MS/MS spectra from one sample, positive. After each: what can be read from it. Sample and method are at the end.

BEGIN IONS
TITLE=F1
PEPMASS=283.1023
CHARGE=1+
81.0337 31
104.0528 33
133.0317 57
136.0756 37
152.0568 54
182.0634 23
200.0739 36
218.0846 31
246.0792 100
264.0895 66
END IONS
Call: No formula scored well. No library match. Eluted at 0.3 min.

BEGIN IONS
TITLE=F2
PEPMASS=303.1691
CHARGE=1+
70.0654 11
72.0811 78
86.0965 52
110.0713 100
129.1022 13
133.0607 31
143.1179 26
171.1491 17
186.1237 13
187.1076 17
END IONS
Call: Low-mass fragments fit 86.0965 C5H12N+, 72.0811 C4H10N+, 70.0654 C4H8N+. No formula scored well. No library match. Eluted at 0.4 min.

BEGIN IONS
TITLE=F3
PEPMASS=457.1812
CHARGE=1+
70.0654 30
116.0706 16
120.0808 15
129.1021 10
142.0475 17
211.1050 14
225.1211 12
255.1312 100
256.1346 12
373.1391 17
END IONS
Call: Low-mass fragments fit 116.0706 C5H10NO2+, 70.0654 C4H8N+. No formula scored well. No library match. Eluted at 0.6 min.

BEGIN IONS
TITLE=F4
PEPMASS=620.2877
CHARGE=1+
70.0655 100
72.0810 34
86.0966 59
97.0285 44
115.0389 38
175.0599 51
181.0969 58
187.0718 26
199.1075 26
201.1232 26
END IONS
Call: Low-mass fragments fit 115.0389 C5H7O3+, 86.0966 C5H12N+, 72.0810 C4H10N+, 70.0655 C4H8N+. No formula scored well. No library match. Eluted at 0.7 min.

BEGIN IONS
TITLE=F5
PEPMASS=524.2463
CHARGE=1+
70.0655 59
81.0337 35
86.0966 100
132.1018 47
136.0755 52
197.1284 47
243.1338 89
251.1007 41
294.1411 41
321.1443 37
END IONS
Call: Low-mass fragments fit 86.0966 C5H12N+, 70.0655 C4H8N+. No formula scored well. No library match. Eluted at 0.7 min.

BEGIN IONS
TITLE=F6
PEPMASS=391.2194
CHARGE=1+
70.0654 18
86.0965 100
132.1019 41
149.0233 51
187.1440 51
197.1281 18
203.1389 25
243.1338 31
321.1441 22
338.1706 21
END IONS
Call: Low-mass fragments fit 86.0965 C5H12N+, 70.0654 C4H8N+. Formula candidates: C21H31N2O5+ (score 0.16, explains 95%). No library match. Eluted at 0.7 min.

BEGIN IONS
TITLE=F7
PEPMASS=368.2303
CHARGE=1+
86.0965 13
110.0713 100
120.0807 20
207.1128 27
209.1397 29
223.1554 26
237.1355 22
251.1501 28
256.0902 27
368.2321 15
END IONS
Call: Likely formula C17H29N5O4 ([M+H]+, ion C17H30N5O4+). This scan alone may not settle the call. (p = 0.79). Eluted at 0.8 min.
Peak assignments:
86.0965 C5H12N+
110.0713 C5H8N3+
207.1128 C11H15N2O2+ loss of C6H15N3O2
209.1397 C10H17N4O+ loss of C7H13NO3
223.1554 C11H19N4O+ loss of C6H11NO3
237.1355 C11H17N4O2+ loss of C6H13NO2
251.1501 C12H19N4O2+ loss of C5H11NO2
368.2321 precursor
Candidates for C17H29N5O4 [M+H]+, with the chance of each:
CCC(C)C(NC(=O)C(NC(=O)C(N)Cc1cnc[nH]1)C(C)C)C(=O)O: 0.12
CC(C)CC(NC(=O)C(NC(=O)C(N)Cc1cnc[nH]1)C(C)C)C(=O)O: 0.04
not listed: 0.84

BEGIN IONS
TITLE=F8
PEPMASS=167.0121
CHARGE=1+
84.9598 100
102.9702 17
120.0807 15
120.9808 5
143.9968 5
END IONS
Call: Reads as calcium adduct ion (CaC5H7N2O2+). (p = 0.86). Eluted at 1.2 min.

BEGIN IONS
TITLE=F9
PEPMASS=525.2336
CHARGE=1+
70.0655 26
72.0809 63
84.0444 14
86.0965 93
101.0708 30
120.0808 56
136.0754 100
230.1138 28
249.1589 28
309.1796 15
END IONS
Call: Tentative composition C27H33N4O7+. (p = 0.55). Eluted at 1.2 min.
Peak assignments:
70.0655 C4H8N+
72.0809 C4H10N+
84.0444 C4H6NO+
86.0965 C5H12N+
101.0708 C4H9N2O+
136.0754 C8H10NO+
230.1138 C9H16N3O4+
249.1589 C14H21N2O2+
309.1796 C16H25N2O4+

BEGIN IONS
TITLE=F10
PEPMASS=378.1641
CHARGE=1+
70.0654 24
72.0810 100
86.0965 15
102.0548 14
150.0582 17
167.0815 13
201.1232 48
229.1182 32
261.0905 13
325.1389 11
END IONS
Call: Low-mass fragments fit 102.0548 C4H8NO2+, 86.0965 C5H12N+, 72.0810 C4H10N+, 70.0654 C4H8N+. No formula scored well. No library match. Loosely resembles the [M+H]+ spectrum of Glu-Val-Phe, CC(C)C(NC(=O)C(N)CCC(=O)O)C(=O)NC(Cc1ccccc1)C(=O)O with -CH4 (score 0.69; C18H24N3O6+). Eluted at 1.3 min.

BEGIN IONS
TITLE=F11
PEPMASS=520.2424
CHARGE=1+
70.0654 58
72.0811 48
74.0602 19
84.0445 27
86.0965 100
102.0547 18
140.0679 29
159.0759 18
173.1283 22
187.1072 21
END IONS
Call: Low-mass fragments fit 159.0759 C6H11N2O3+, 102.0547 C4H8NO2+, 86.0965 C5H12N+, 84.0445 C4H6NO+, 74.0602 C3H8NO+, 72.0811 C4H10N+, 70.0654 C4H8N+. No formula scored well. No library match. Eluted at 1.3 min.

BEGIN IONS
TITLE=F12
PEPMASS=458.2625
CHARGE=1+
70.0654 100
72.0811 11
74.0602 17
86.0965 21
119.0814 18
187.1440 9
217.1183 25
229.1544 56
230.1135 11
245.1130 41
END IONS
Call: Tentative composition C20H36N5O7+. (p = 0.73). Eluted at 1.5 min.
Peak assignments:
70.0654 C4H8N+
72.0811 C4H10N+
74.0602 C3H8NO+
86.0965 C5H12N+
119.0814 C4H11N2O2+
187.1440 C9H19N2O2+
217.1183 C9H17N2O4+
229.1544 C11H21N2O3+
230.1135 C9H16N3O4+
245.1130 C10H17N2O5+

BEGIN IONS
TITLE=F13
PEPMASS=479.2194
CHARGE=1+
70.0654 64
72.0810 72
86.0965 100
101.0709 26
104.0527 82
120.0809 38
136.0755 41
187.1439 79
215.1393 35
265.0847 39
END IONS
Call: Likely formula C19H34N4O8S ([M+H]+, ion C19H35N4O8S+). This scan alone may not settle the call. (p = 0.79). Eluted at 1.5 min.
Peak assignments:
70.0654 C4H8N+
72.0810 C4H10N+
86.0965 C5H12N+
101.0709 C4H9N2O+
104.0527 C4H10NS+
136.0755 C8H10NO+
187.1439 C9H19N2O2+
215.1393 C10H19N2O3+
265.0847 C9H17N2O5S+

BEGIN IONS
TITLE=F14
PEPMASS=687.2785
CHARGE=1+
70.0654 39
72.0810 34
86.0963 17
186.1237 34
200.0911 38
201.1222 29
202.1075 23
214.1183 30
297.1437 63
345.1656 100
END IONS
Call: Low-mass fragments fit 86.0963 C5H12N+, 72.0810 C4H10N+, 70.0654 C4H8N+. No formula scored well. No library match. Eluted at 1.5 min.

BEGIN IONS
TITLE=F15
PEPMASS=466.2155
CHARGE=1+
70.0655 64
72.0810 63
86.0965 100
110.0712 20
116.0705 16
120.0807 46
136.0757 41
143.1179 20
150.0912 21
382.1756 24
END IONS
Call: Tentative composition C20H33N3NaO8+. Another ion of the same compound would help confirm this. (p = 0.83). Eluted at 1.9 min.
Peak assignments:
70.0655 C4H8N+
72.0810 C4H10N+
86.0965 C5H12N+
110.0712 C5H8N3+
116.0705 C5H10NO2+
136.0757 C8H10NO+
143.1179 C7H15N2O+
150.0912 C9H12NO+

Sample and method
Source: Mus musculus
Acquired on: Q Exactive
Strain: C57BL/6N
Material: feces
Method: C18 UHPLC, Q Exactive, positive mode
Title: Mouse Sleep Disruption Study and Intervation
